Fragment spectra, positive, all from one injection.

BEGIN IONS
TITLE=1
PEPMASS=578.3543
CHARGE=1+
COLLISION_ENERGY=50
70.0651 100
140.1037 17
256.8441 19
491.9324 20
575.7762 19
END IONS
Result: Best ion formula, uncertain: C29H48N5O7+. A better scan would help confirm this. tR 3.5 min.
Peak formulas, by exact mass: 70.0651 = C4H8N+

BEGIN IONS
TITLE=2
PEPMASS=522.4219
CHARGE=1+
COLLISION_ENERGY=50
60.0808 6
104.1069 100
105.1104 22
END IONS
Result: Low-mass fragments fit 104.1069 C5H14NO+, 60.0808 C3H10N+. Possible markers: 104.1069 (choline). tR 3.5 min.

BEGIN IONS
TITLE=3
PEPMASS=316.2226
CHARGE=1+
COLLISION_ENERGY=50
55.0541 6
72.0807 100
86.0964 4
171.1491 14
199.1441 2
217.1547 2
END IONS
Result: Likely CC(C)C(N)C(=O)NC(C(=O)NC(C(=O)O)C(C)C)C(C)C or a close isomer (C15H29N3O4, [M+H]+). tR 3.5 min.
Possible structures for C15H29N3O4 [M+H]+ (probability): CC(C)C(N)C(=O)NC(C(=O)NC(C(=O)O)C(C)C)C(C)C: 77%; none of these: 23%
Peak formulas, by exact mass: 171.1491 = C9H19N2O+ (C6H11NO3 lost); 86.0964 = C5H12N+; 72.0807 = C4H10N+; 55.0541 = C4H7+

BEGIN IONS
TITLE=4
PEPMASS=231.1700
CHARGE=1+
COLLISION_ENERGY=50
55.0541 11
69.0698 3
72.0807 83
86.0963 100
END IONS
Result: Tentatively ValylIsoleucine, CCC(C)C(NC(=O)C(N)C(C)C)C(=O)O or a related isomer (C11H22N2O3, [M+H]+). Class: Carboxylic acids and derivatives. tR 3.5 min.
Peak formulas, by exact mass: 86.0963 = C5H12N+ (C6H11NO3 lost); 72.0807 = C4H10N+ (C7H13NO3 lost); 55.0541 = C4H7+ (C7H16N2O3 lost)

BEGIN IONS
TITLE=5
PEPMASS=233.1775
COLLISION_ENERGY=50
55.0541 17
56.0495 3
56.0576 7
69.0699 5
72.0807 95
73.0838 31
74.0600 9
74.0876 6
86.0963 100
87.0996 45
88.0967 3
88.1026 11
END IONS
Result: Low-mass fragments fit 86.0963 C5H12N+, 72.0807 C4H10N+, 69.0699 C5H9+, 55.0541 C4H7+. Possible markers: 86.0963 (leucine or isoleucine immonium). The spectrum may be mixed. tR 3.5 min.

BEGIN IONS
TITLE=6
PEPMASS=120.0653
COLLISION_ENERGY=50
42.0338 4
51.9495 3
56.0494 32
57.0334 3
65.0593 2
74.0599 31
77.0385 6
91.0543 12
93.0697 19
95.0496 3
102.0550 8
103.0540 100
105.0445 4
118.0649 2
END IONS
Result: Composition C4H10NO3+; not identified further. tR 3.5 min.

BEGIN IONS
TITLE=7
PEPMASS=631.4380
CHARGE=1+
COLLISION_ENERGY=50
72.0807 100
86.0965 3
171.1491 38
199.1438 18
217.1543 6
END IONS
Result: Best ion formula, uncertain: C30H59N6O8+. Class: Polypeptides. tR 3.5 min.
Possible structures for C15H29N3O4 [2M+H]+ (probability): CC(C)C(N)C(=O)NC(C(=O)NC(C(=O)O)C(C)C)C(C)C: 30%; none of these: 70%
Peak formulas, by exact mass: 217.1543 = C10H21N2O3+; 199.1438 = C10H19N2O2+; 171.1491 = C9H19N2O+; 72.0807 = C4H10N+

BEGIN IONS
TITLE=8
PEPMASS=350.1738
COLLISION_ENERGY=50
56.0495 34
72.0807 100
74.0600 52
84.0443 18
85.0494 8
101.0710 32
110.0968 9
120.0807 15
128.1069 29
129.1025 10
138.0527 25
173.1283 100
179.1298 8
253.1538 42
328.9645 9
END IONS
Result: Tentatively Thr-Val-Met, CSCCC(NC(=O)C(NC(=O)C(N)C(C)O)C(C)C)C(=O)O or a related isomer (C14H27N3O5S, [M+H]+). Class: Carboxylic acids and derivatives. tR 3.5 min.
Possible structures for C14H27N3O5S [M+H]+ (probability): Thr-Val-Met, CSCCC(NC(=O)C(NC(=O)C(N)C(C)O)C(C)C)C(=O)O: 65%; Val-Thr-Met, CSCCC(NC(=O)C(NC(=O)C(N)C(C)C)C(C)O)C(=O)O: 5%; none of these: 30%
Peak formulas, by exact mass: 253.1538 = C13H21N2O3+ (CH7NO2S lost); 173.1283 = C8H17N2O2+ (C6H11NO3S lost); 129.1025 = C6H13N2O+; 128.1069 = C7H14NO+; 120.0807 = C8H10N+; 110.0968 = C7H12N+; 101.0710 = C4H9N2O+; 84.0443 = C4H6NO+; 74.0600 = C3H8NO+; 72.0807 = C4H10N+; 56.0495 = C3H6N+

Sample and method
Organism: Escherichia coli
Instrument: Thermo Orbitrap Exploris 240
Treatment: untreated growth control
Time: 2 h
Strain: clinical isolate
Material: culture supernatant
Sample metadata: timepoint: 2h; sample source: E coli bacteria medium supernatant
Project: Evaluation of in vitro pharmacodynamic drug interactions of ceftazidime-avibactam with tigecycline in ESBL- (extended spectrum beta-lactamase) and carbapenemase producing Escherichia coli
